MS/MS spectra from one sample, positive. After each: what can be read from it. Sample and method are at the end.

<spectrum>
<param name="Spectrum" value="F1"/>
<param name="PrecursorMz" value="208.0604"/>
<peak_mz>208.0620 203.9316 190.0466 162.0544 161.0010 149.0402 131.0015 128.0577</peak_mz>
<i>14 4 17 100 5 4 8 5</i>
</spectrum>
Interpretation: Ion formula probably C10H10NO4+. Eluted at 59 s.
Assigned peaks: 162.0544 C9H8NO2+; 208.0620 C10H10NO4+ (precursor)
Ranked candidates for C10H9NO4 [M+H]+: 10% JS-1, O=C(O)C1Cc2cc(O)c(O)cc2C=N1; 5% 2-(3,5-dihydroxy-2H-isoindol-1-yl)acetic acid, O=C(O)Cc1[nH]c(O)c2cc(O)ccc12; 5% 2-methyl-5,6-dioxo-1,3-dihydroindole-2-carboxylic acid, CC1(C(=O)O)CC2=CC(=O)C(=O)C=C2N1; 80% other

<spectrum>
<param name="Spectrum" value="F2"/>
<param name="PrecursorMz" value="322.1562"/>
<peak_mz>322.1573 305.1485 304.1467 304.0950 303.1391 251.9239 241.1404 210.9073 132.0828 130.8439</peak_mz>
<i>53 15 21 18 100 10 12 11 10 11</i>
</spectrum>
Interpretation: Ion formula probably C19H20N3O2+. A better scan would help confirm this. Eluted at 115 s.

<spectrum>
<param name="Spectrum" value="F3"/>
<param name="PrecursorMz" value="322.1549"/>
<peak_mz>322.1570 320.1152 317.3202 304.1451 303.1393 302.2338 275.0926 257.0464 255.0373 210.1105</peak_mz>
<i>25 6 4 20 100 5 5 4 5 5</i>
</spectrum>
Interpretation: Ion formula probably C19H20N3O2+. A better scan would help confirm this. Eluted at 116 s.

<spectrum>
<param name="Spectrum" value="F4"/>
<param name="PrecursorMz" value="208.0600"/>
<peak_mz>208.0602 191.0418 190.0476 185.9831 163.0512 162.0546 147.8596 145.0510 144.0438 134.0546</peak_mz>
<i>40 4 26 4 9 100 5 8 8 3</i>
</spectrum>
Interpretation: Likely formula C10H9NO4 ([M+H]+, ion C10H10NO4+). A better scan would help confirm this. Eluted at 119 s.
Assigned peaks: 144.0438 C9H6NO+; 162.0546 C9H8NO2+; 208.0602 C10H10NO4+ (precursor)

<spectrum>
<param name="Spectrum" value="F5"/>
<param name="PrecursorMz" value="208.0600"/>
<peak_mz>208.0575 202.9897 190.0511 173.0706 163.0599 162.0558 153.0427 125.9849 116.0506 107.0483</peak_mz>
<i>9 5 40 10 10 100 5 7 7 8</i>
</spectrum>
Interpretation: Composition C10H10NO4+; not identified further. A better scan would help confirm this. Eluted at 120 s.

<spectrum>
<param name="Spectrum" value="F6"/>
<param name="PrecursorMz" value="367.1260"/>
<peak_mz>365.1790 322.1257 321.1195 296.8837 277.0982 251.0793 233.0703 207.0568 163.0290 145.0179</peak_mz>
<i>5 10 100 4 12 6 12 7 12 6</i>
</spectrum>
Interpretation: Ion formula probably C20H19N2O5+. A better scan would help confirm this. Eluted at 125 s.

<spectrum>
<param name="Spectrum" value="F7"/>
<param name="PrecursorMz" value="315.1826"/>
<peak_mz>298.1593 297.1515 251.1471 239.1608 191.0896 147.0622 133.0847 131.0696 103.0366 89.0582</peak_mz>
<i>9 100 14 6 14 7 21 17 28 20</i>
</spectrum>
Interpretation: Probably not a sample metabolite as such: magnesium adduct ion, MgC15H31O3S+. Eluted at 126 s.

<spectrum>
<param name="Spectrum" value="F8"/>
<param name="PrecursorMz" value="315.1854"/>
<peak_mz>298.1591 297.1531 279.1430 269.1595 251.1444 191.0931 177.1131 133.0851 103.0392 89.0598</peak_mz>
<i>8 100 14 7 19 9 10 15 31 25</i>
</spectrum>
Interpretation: Probably not a sample metabolite as such: magnesium adduct ion, MgC15H31O3S+. Eluted at 127 s.

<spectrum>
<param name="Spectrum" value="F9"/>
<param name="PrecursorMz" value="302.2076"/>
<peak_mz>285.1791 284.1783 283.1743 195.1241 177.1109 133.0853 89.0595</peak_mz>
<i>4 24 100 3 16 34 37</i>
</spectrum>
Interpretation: Probably not a sample metabolite as such: magnesium adduct ion, MgC16H31O2Na+. Eluted at 127 s.

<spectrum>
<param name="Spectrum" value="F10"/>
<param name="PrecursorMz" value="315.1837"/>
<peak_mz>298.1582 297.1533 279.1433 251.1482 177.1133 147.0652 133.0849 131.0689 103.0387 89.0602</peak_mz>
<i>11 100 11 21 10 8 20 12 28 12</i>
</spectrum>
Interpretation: Probably not a sample metabolite as such: magnesium adduct ion, MgC15H31O3S+. Eluted at 127 s.

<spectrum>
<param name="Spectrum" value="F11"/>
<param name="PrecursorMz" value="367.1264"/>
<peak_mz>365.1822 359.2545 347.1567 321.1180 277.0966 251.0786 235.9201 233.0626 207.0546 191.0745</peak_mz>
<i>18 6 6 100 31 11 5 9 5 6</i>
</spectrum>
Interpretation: Ion formula probably C20H19N2O5+. A better scan would help confirm this. Eluted at 127 s.

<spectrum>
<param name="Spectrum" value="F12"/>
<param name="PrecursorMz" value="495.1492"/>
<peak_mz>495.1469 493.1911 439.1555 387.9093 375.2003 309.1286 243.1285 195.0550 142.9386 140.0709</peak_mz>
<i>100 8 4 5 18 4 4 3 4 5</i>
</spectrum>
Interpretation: Ion formula probably C19H28KN4O9+. Another ion of the same compound would help confirm this. Eluted at 136 s.

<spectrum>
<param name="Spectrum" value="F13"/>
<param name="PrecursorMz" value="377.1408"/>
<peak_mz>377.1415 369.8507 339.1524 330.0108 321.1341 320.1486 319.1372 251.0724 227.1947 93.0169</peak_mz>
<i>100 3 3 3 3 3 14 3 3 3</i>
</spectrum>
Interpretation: Ion formula probably C14H26NaO10+. A better scan would help confirm this. Eluted at 141 s.

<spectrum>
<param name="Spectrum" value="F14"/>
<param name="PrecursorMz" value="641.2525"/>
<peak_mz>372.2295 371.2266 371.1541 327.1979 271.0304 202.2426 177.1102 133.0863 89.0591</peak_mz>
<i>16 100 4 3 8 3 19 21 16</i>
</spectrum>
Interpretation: Small ions: 89.0591 C4H9O2+. Eluted at 148 s.

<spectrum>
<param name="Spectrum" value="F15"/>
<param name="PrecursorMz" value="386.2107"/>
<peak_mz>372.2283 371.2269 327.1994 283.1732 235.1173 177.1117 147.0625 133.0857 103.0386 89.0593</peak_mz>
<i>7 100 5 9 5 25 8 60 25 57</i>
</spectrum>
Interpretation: Probably not a sample metabolite as such: magnesium adduct ion, MgC13H34N2O9+. Eluted at 149 s.

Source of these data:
Species: Homo sapiens
Instrument: maXis
Study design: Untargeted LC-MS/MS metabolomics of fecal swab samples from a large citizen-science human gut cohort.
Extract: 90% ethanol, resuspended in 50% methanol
Clinical group: unhealthy (not otherwise specified)
Material: feces
Dataset: AmericanGut3K dataset
